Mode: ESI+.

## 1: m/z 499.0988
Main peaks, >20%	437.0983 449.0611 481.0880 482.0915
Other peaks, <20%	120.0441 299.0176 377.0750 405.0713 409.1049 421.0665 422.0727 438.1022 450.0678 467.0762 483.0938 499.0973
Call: Tentative formulas, best first: C23H19N2O11+ (90% of fragment height). Observed at 140 s.

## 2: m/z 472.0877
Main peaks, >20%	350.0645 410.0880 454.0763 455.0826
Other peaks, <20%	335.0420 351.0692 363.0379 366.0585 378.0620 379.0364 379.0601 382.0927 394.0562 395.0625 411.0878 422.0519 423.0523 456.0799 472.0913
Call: Likely iron adduct ion: FeC18H26NO10+. Confidence 0.68. Observed at 157 s.

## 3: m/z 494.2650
Main peaks, >20%	419.2330 [C26H31N2O3+ loss of C2H5NO2] 420.2366 494.2714
Other peaks, <20%	99.0436 [C5H7O2+] 101.0577 148.1112 [C10H14N+] 176.1405 209.0781 211.0933 223.0931 237.1071 239.0924 249.1128 251.1227 261.1037 271.1169 281.1374 [C15H21O5+] 309.1678 [C17H25O5+] 310.1316 311.1489 335.1674 476.2595
Call: [M+H]+ of C28H35N3O5; best candidate, uncertain: Paraherquamide, CN1C(=O)C23CC4C1(CN2CCC3(C)O)CC1(C(O)=Nc2c1ccc1c2OC=CC(C)(C)O1)C4(C)C. Confidence 0.56. Observed at 196 s.
Chance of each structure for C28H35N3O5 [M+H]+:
- Paraherquamide, CN1C(=O)C23CC4C1(CN2CCC3(C)O)CC1(C(O)=Nc2c1ccc1c2OC=CC(C)(C)O1)C4(C)C, p=0.56
- CN1C(=O)C23CCCCN2C(O)C12CC1(C(=O)Nc4c1ccc1c4OC=CC(C)(C)O1)C(C)(C)C2C3, p=0.07
- Mangrovamide B, CC1CC23CC4C(CC5(C(=O)Nc6c5ccc5c6C(=O)CC(C)(C)O5)C4(C)C)(C[N+]2([O-])C1)N(C)C3=O, p=0.05
- Mangrovamide E, CC1CN2C(O)C34CC5(C(=O)Nc6c5ccc5c6C(=O)CC(C)(C)O5)C(C)(C)C3CC2(C1)C(=O)N4C, p=0.04
- not listed, p=0.28

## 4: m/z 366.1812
Main peaks, >20%	138.1268 [C9H16N+] 139.0871 165.0651 [C8H9N2O2+] 167.0806 [C8H11N2O2+] 176.1064 [C11H14NO+] 179.1520 [C11H19N2+] 235.1424 [C13H19N2O2+] 236.1450 280.1082 307.2179 310.1923 321.1604 322.1593 348.1698 [C21H22N3O2+ loss of H2O]
Other peaks, <20%	132.0423 [C8H6NO+] 137.0674 146.0576 177.1078 188.1031 [C7H14N3O3+] 207.1006 [C12H15O3+] 207.1472 [C12H19N2O+] 208.1116 [C15H14N+] 237.1448 264.1758 297.1089 [C16H15N3O3+•] 298.1197 303.1476 [C20H19N2O+ loss of CH5NO2] 366.1795 [precursor]
Call: [M+H]+ of C21H23N3O3; probably Brevianamide A, CC1(C)C2CC34CCCN3C(=O)C2(CC12Nc1ccccc1C2=O)N=C4O or a near isomer. Likely class: Indoles and derivatives. Confidence 0.72. Observed at 208 s.
Chance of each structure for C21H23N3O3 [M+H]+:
- Brevianamide A, CC1(C)C2CC34CCCN3C(=O)C2(CC12Nc1ccccc1C2=O)N=C4O, p=0.46
- Brevianamide C, CC(C)C1CC23CCCN2C(=O)C1(C=C1Nc2ccccc2C1=O)NC3=O, p=0.12
- Brevianamide Y, CC1(C)C2CC34CCCN3C(=O)C2(CC12C(=O)Nc1ccccc12)NC4=O, p=0.08
- Brevianamide D, CC(C)C1CC2(C=C3Nc4ccccc4C3=O)NC(=O)C13CCCN3C2=O, p=0.07
- not listed, p=0.27

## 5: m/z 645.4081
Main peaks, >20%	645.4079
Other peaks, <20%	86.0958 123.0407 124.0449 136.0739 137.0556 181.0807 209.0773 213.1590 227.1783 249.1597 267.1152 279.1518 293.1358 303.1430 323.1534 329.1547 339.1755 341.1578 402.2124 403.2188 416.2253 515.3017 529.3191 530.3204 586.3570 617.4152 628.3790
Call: Precursor loses NH3 to 628.3790. Low-mass fragments fit 86.0958 C5H12N+. Observed at 221 s.

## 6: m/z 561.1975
Main peaks, >20%	123.0421 177.0553 195.0645 [C10H11O4+]
Other peaks, <20%	97.0632 [C6H9O+] 113.0610 115.0733 137.0579 [C8H9O2+] 149.0604 165.0895 [C10H13O2+] 167.0661 181.0820 183.0646 [C9H11O4+] 192.0743 196.0681 209.0786 211.0940 [C11H15O4+] 223.0964 [C12H15O4+] 249.1135 251.0906 [C13H15O5+] 255.1189 267.1180 269.1325 [C21H17+] 277.1351 283.1128 295.1499 [C16H23O5+] 329.1295 355.2200 559.2650
Call: Best ion formula, uncertain: C28H33O12+. Confidence 0.53. Observed at 229 s.
Chance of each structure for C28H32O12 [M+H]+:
- 15G256iota, CC1Cc2cc(O)cc(O)c2C(=O)OC(C)CC(=O)OC(C)Cc2cc(O)cc(O)c2C(=O)OC(C)CC(=O)O1, p=0.14
- not listed, p=0.86

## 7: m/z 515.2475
Main peaks, >20%	123.0394 137.0581 [C8H9O2+] 197.0783 456.2129 474.2262 [C20H34N4O9+•]
Other peaks, <20%	97.0648 [C6H9O+] 120.0838 123.0797 [C8H11O+] 123.1146 151.0745 [C9H11O2+] 177.0913 179.0678 181.0847 195.1022 209.0770 237.1125 249.1099 [C14H17O4+] 251.1283 [C15H15N4+] 253.1016 255.1196 307.1491 313.1487 325.1615 326.1596 [C16H24NO6+] 383.1657 385.1837 402.2012 475.2281
Call: Best ion formula, uncertain: C21H35N6O9+. The call may need more than this one scan. Confidence 0.70. Observed at 260 s.

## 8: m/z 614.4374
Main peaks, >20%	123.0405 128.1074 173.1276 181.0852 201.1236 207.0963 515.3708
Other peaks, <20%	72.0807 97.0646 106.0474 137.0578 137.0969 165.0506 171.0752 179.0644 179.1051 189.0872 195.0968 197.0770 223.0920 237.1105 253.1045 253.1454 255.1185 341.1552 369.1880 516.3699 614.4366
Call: Low-mass fragments fit 128.1074 C7H14NO+, 72.0807 C4H10N+. Observed at 287 s.

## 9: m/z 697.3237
Main peaks, >20%	123.0421 209.0777 271.1318 [C17H19O3+] 283.1300 [C18H19O3+] 301.1428 [C18H21O4+] 323.1472 [C17H23O6+] 325.1490 [C13H25O9+] 367.1570 [C15H27O10+] 385.1674 [C15H29O11+] 403.1794 [C15H31O12+] 421.1876
Other peaks, <20%	97.0638 [C6H9O+] 137.0557 179.0668 197.0749 205.0834 [C12H13O3+] 221.1142 [C13H17O3+] 223.0975 255.1296 259.1338 273.1463 [C17H21O3+] 297.1442 302.1472 326.1457 337.1450 [C14H25O9+] 339.1642 [C14H27O9+] 341.1601 349.1478 [C15H25O9+]
Call: [M+H]+ of C38H48O12; best candidate, uncertain: Stromemycin, CCCC=CC=CCCc1cc(OC(=O)c2c(CCC=CC=CCCC)cc(O)c(C3OC(CO)C(O)C(O)C3O)c2O)cc(O)c1C(=O)O. Confidence 0.55. Observed at 309 s.
Chance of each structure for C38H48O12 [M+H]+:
- Stromemycin, CCCC=CC=CCCc1cc(OC(=O)c2c(CCC=CC=CCCC)cc(O)c(C3OC(CO)C(O)C(O)C3O)c2O)cc(O)c1C(=O)O, p=0.55
- CCCC=CC=CCCc1cc(C(=O)O)c(O)cc1OC(=O)c1c(CCC=CC=CCCC)cc(O)c(C2OC(CO)C(O)C(O)C2O)c1O, p=0.04
- not listed, p=0.41

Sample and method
Mass spectrometer: impact HD
Preparation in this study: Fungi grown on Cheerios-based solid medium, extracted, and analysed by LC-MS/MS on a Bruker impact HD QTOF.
Run details: medium: Cheerios-based medium; material: fungal culture extract; run type: medium control
Dataset: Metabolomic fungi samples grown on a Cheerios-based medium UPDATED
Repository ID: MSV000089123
